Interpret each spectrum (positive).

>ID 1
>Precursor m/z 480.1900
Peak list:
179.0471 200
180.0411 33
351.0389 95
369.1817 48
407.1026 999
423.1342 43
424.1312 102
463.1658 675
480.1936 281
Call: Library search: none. Tentative formulas, best first: C27H27N3NaO4+ (72% of fragment height); C23H31ClN3O6+ (72% of fragment height). Observed at 4.3 min.

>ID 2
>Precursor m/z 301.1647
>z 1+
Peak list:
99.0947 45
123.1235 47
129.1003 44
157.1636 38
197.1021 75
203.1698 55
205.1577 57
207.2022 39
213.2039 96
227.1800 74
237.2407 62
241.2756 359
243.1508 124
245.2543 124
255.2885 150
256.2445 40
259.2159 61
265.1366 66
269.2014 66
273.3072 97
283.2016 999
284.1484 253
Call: Ion formula probably C15H25O6+. Another ion of the same compound would help confirm this. Observed at 3.9 min.

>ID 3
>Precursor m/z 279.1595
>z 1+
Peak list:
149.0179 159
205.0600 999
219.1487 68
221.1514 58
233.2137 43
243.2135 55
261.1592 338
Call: Ion formula C16H23O4+; adduct and structure open. This scan alone may not settle the call. Much of the strong signal is not assigned to this ion. Observed at 3.9 min.

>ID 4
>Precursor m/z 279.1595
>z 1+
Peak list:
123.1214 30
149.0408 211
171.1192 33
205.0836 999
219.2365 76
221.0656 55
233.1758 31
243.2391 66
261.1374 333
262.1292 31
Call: Ion formula C16H23O4+; adduct and structure open. This scan alone may not settle the call. Much of the strong signal is not assigned to this ion. Observed at 3.5 min.

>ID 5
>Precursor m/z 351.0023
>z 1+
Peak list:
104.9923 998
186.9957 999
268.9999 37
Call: Likely salt cluster ion: C8H12O8Na5+. Observed at 2.6 min.

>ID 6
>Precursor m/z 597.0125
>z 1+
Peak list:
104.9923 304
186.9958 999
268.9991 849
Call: Likely salt cluster ion: C14H21O14Na8+. Observed at 2.6 min.

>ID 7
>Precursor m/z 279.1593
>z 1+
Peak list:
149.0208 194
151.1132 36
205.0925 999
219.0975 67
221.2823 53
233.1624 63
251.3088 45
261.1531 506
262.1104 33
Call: Ion formula probably C16H23O4+. Much of the strong signal is not assigned to this ion. Observed at 1.4 min.

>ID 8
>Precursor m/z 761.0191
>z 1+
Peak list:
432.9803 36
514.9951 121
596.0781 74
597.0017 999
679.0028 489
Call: Likely salt cluster ion: C18H27O18Na10+. This scan alone may not settle the call. Observed at 2.7 min.

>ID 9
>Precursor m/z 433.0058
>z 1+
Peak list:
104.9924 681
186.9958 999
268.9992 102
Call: Likely salt cluster ion: C10H15O10Na6+. Observed at 2.6 min.

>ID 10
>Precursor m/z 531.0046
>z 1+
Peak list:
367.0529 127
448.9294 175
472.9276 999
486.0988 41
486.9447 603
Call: Reads as inorganic or metal-containing ion. Observed at 2.8 min.

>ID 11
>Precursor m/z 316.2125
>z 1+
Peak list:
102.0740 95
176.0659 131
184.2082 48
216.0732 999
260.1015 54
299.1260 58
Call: Ion formula C16H30NO5+; adduct and structure open. This scan alone may not settle the call. Much of the strong signal is not assigned to this ion. Observed at 3.1 min.

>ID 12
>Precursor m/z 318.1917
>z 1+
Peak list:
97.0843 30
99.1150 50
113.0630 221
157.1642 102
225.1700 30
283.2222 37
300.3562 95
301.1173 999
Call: Ion formula C15H28NO6+; adduct and structure open. This scan alone may not settle the call. Much of the strong signal is not assigned to this ion. Observed at 3.4 min.

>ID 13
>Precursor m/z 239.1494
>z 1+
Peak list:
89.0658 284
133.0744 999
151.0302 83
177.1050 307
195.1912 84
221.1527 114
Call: Ion formula C10H23O6+; adduct and structure open. This scan alone may not settle the call. Much of the strong signal is not assigned to this ion. Observed at 2.4 min.

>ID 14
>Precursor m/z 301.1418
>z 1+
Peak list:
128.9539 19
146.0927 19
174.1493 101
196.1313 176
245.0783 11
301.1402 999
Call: Ion formula C16H22NaO4+; adduct and structure open. Another ion of the same compound would help confirm this. Observed at 2.9 min.

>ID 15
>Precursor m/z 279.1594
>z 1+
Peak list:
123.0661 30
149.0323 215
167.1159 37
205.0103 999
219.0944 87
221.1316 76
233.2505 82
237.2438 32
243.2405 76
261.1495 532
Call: Ion formula probably C16H23O4+. Much of the strong signal is not assigned to this ion. Observed at 2.0 min.

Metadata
Organism: Homo sapiens
Mass spectrometer: LTQ Velos ETD
Material: cerebrospinal fluid
Clinical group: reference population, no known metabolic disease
Method: LC-MS/MS lipidomics, positive mode
Title: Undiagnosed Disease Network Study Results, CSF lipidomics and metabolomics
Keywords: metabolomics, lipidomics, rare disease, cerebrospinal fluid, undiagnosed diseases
